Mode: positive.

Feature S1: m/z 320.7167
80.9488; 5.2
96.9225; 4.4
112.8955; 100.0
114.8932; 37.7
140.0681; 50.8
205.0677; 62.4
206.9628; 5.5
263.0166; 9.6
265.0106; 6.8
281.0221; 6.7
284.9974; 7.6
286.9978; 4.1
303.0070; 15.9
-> Reads as inorganic or metal-containing ion. It comes off at 31 s.

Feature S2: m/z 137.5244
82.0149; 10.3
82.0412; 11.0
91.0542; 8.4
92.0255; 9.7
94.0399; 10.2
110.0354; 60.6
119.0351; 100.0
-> No confident match or formula. It comes off at 48 s.

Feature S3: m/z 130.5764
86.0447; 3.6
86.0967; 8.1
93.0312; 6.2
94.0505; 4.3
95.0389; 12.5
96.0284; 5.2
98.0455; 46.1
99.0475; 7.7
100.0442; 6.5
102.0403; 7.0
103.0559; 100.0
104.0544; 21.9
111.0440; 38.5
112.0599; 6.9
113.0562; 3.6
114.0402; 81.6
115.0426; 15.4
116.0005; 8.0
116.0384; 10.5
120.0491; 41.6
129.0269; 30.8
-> No confident match or formula. It comes off at 58 s.

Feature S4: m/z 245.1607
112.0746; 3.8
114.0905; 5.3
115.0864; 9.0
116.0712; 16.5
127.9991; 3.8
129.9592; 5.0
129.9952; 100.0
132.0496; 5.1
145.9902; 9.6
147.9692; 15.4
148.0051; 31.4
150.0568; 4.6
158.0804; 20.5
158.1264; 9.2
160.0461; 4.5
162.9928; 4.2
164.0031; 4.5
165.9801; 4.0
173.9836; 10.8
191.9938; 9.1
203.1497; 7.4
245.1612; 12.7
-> Small ions: 116.0712 C5H10NO2+, 115.0864 C5H11N2O+. It comes off at 61 s.

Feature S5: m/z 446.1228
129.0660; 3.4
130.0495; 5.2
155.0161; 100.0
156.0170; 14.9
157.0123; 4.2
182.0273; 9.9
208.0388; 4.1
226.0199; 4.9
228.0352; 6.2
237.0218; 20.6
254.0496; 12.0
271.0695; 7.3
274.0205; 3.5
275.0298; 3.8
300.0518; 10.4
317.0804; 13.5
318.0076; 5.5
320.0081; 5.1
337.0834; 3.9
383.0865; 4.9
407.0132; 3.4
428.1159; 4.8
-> Ranked ion formulas (unconfirmed): C17H24N3O9S+ (93% of fragment height). Top candidate: [M+H]+ of C17H23N3O9S. Assuming C17H24N3O9S+: assigned ions: 320.0081 C10H10NO9S+, 318.0076 C14H8NO6S+, 317.0804 C12H17N2O6S+, 254.0496 C7H12NO9+, 237.0218 C11H9O4S+, 228.0352 C5H10NO9+, 226.0199 C5H8NO9+, 182.0273 C8H8NO2S+, 157.0123 C6H5O5+, 155.0161 C7H7O2S+, 130.0495 C5H8NO3+. Losses from the precursor: C5H7NO3 to 317.0804. It comes off at 64 s.

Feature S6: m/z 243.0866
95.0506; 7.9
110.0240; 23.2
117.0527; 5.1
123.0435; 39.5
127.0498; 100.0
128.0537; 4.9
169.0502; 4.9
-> Small ions: 127.0498 C5H7N2O2+, 110.0240 C5H4NO2+. It comes off at 125 s.

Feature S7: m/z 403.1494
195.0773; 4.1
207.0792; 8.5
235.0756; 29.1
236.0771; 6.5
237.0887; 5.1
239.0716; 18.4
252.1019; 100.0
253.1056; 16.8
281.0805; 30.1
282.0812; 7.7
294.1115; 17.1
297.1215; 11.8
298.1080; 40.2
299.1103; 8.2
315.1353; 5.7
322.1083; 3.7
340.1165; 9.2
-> Best ion formula, uncertain: C20H23N2O7+. It comes off at 214 s.
Peaks:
195.0773: C9H11N2O3+
235.0756: C16H11O2+
252.1019: C16H14NO2+
281.0805: C17H13O4+
294.1115: C18H16NO3+
297.1215: C14H19NO6+•
298.1080: C17H16NO4+
315.1353: C17H19N2O4+ loss of C3H4O3
340.1165: C19H18NO5+ loss of CH5NO2
Chance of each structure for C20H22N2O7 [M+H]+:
CC(=O)NC(Cc1ccc(O)c(-c2cc(CC(N)C(=O)O)ccc2O)c1)C(=O)O (in silico): 0.12
other: 0.88

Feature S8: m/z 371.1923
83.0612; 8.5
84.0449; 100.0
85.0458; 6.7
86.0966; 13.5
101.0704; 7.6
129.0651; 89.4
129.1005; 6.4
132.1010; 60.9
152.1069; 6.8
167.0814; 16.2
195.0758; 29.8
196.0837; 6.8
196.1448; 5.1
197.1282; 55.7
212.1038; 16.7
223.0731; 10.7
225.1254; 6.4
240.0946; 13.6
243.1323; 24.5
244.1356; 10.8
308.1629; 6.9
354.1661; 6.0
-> Ion C16H27N4O6+, likely [M+H]+ of C16H26N4O6; structure open. It comes off at 219 s.
Peaks:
83.0612: C4H7N2+
84.0449: C4H6NO+
86.0966: C5H12N+
101.0704: C4H9N2O+
129.0651: C5H9N2O2+
132.1010: C6H14NO2+
152.1069: C9H14NO+
167.0814: C8H11N2O2+
195.0758: C9H11N2O3+
196.1448: C10H18N3O+
197.1282: C10H17N2O2+
212.1038: C9H14N3O3+
223.0731: C13H9N3O+•
354.1661: C16H24N3O6+ loss of NH3
Chance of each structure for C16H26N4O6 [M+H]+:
CC(C)CC(NC(=O)C(CCC(N)=O)NC(=O)C1CCC(=O)N1)C(=O)O (in silico): 0.09
CCC(C)C(NC(=O)C(CCC(N)=O)NC(=O)C1CCC(=O)N1)C(=O)O (in silico): 0.03
other: 0.88

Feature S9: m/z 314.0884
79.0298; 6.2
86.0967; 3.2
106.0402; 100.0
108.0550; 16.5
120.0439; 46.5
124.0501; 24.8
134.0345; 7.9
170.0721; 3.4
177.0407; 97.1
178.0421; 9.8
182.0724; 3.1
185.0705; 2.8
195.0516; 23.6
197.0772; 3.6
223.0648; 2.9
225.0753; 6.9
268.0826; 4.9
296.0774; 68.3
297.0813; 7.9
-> [M+H]+ of C14H11N5O4, probably 4-[(2,4-dioxo-1H-pteridin-6-yl)methylamino]benzoic acid, O=C(O)c1ccc(NCc2cnc3[nH]c(=O)[nH]c(=O)c3n2)cc1. Likely class: Pteridines and derivatives. It comes off at 224 s.
Peaks:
79.0298: C4H3N2+
106.0402: C5H4N3+
108.0550: C5H6N3+
120.0439: C7H6NO+
124.0501: C5H6N3O+
134.0345: C6H4N3O+
177.0407: C7H5N4O2+ from *Cc1cnc2[nH]c(=O)[nH]c(=O)c2n1
195.0516: C7H7N4O3+
268.0826: C13H10N5O2+ loss of CH2O2
296.0774: C14H10N5O3+ loss of H2O
Chance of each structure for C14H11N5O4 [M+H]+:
4-[(2,4-dioxo-1H-pteridin-6-yl)methylamino]benzoic acid, O=C(O)c1ccc(NCc2cnc3[nH]c(=O)[nH]c(=O)c3n2)cc1: 0.75
other: 0.25

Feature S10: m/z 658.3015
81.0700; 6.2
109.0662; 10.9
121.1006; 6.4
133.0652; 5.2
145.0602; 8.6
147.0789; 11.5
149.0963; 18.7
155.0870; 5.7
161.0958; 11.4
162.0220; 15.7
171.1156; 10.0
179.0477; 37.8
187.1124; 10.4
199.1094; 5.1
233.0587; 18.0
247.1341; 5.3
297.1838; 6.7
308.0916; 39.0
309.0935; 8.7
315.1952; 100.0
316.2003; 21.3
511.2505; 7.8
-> Small ions: 149.0963 C10H13O+, 145.0602 C5H9N2O3+, 121.1006 C9H13+, 81.0700 C6H9+. It comes off at 285 s.

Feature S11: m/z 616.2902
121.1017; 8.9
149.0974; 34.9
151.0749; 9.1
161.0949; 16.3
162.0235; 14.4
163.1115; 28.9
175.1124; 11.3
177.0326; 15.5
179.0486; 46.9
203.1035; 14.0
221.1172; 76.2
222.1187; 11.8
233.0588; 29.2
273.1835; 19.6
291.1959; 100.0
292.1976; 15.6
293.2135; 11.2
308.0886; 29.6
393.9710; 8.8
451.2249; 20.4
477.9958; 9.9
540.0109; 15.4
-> Small ions: 163.1115 C11H15O+, 121.1017 C9H13+. It comes off at 287 s.

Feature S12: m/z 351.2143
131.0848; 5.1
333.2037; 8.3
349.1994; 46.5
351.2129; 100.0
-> Best ion formula, uncertain: C18H32NaO5+. It comes off at 290 s.

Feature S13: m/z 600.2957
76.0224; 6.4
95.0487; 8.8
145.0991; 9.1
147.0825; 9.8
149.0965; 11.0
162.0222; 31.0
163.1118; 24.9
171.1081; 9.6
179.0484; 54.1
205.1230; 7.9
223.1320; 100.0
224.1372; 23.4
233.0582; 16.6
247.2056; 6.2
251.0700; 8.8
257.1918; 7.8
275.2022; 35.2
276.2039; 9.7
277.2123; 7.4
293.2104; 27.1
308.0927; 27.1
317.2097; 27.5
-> Small ions: 163.1118 C11H15O+, 149.0965 C10H13O+. It comes off at 294 s.

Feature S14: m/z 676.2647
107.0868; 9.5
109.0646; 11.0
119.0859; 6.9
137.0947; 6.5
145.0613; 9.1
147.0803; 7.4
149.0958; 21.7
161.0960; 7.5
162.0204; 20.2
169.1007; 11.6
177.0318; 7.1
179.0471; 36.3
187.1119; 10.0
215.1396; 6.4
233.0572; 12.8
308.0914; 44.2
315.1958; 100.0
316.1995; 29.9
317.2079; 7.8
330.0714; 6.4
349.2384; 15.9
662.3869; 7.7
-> Ranked ion formulas (unconfirmed): C39H38N3O8+ (93% of fragment height). Small ions: 169.1007 C13H13+, 119.0859 C9H11+, 109.0646 C7H9O+. It comes off at 312 s.

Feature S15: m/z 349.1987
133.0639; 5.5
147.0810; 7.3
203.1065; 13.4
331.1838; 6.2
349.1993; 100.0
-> Best ion formula, uncertain: C18H30NaO5+. Another ion of the same compound would help confirm this. It comes off at 323 s.

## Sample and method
Sample origin: Sargassum
Instrument: maXis
Study design: Untargeted LC-MS/MS profiling of extracts from different seaweed species collected in Hawaii. The design compares species; there are no interventions.
Preparation in this study: 50% methanol/water extracts of dried seaweed; LC-MS/MS on a Bruker maXis qTOF.
Sample: extract: 50% methanol/water; material: seaweed thallus
Dataset: Macroalgae samples from Kona, HI
